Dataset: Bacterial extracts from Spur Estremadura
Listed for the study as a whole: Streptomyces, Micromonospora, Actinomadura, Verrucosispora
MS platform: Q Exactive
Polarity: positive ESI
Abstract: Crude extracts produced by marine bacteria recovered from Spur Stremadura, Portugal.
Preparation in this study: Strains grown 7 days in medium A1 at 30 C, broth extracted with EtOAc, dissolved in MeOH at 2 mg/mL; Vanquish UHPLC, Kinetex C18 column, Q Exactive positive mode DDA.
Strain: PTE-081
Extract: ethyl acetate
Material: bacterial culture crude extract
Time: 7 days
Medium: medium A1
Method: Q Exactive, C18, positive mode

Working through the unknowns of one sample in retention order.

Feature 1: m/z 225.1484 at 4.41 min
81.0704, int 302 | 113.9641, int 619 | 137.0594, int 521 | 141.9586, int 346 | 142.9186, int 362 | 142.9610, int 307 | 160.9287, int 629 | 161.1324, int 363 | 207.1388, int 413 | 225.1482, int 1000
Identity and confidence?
Mass differences fit H2O to 207.1388, CH2O2 + H2O to 161.1324. Composition C13H21O3+; not identified further.

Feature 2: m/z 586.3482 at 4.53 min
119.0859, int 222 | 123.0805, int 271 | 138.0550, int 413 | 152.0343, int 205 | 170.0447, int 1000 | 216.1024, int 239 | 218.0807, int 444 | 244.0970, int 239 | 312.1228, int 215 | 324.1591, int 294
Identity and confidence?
Low-mass fragments fit 119.0859 C9H11+. Candidate ion formulas, none certain: C30H53NO8P+ 0.10.

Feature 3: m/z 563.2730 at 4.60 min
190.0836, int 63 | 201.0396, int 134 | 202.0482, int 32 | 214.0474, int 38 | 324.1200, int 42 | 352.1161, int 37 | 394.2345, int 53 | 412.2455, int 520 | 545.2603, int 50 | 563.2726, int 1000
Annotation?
Candidate ion formulas, none certain: C30H40N2NaO7+ 0.56; C25H44N2O10P+ 0.41. Top candidate: [M+Na]+ of C30H40N2O7.

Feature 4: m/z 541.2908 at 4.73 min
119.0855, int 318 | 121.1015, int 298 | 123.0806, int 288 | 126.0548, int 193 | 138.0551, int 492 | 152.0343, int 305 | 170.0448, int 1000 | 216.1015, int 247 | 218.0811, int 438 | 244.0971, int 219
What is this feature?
Low-mass fragments fit 138.0551 C7H8NO2+, 121.1015 C9H13+, 119.0855 C9H11+. Candidate ion formulas, none certain: C30H41N2O7+ 0.39.

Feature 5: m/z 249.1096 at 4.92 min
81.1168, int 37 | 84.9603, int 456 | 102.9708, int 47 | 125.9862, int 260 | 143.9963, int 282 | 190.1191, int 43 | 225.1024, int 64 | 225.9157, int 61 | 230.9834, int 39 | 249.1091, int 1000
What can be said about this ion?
Composition C12H18NaO4+; not identified further. This ion alone may not settle the call.

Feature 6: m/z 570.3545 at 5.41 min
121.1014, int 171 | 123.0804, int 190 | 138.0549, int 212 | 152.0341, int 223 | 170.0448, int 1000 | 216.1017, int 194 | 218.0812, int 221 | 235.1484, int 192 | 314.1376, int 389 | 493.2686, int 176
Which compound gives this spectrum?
Low-mass fragments fit 121.1014 C9H13+. Candidate ion formulas, none certain: C28H54NNaO7P+ 0.11.

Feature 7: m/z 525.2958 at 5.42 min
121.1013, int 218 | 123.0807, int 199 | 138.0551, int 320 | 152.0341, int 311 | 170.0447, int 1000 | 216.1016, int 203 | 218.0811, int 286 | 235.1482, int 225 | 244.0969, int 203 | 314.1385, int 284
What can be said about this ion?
Low-mass fragments fit 123.0807 C8H11O+, 121.1013 C9H13+. Candidate ion formulas, none certain: C30H41N2O6+ 0.45.

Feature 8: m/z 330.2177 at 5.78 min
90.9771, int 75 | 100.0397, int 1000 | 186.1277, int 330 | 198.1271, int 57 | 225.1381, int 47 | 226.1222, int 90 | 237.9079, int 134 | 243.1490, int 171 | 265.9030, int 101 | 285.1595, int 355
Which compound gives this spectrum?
Mass differences fit C2H7N to 285.1595. Tentative composition C19H28N3O2+.

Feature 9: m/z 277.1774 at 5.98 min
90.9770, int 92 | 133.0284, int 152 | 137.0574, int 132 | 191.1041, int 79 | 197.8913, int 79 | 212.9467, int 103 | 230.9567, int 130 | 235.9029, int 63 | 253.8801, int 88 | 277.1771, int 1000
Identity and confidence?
Tentative composition C15H26NaO3+.

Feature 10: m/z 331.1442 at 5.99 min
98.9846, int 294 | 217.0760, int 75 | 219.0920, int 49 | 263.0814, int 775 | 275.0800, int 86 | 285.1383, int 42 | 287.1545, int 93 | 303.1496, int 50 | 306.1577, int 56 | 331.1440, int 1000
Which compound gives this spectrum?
Mass differences fit CO2 to 287.1545, C5H8 to 263.0814. C21H19N2O2+; most likely C21H18N2O2 as [M+H]+. No structure assigned.

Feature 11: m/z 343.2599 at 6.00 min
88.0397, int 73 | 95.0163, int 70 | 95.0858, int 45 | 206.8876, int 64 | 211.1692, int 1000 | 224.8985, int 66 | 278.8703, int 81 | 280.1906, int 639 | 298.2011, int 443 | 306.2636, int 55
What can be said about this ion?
Low-mass fragments fit 88.0397 C3H6NO2+. Candidate ion formulas, none certain: C18H35N2O4+ 0.67. Top candidate: [M+H]+ of C18H34N2O4.

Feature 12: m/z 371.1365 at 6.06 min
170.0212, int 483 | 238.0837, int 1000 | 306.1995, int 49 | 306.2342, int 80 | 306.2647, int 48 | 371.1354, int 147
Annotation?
Candidate ion formulas, none certain: C16H24N2O6P+ 0.40.

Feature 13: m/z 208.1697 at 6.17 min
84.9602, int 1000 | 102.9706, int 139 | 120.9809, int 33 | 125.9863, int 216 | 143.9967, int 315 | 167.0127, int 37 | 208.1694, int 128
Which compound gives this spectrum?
Tentative composition C13H22NO+. This ion alone may not settle the call. Much of the strong signal is not assigned to this ion.

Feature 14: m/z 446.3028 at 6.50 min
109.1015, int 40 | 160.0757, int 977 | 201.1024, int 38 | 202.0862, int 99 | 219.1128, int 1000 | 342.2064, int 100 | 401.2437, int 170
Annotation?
Candidate ion formulas, none certain: C25H40N3O4+ 0.09.

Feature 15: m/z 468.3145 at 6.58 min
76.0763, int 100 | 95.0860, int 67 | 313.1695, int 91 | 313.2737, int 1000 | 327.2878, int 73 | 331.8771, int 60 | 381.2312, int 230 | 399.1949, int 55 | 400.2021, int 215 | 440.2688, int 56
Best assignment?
Low-mass fragments fit 95.0860 C7H11+, 76.0763 C3H10NO+.
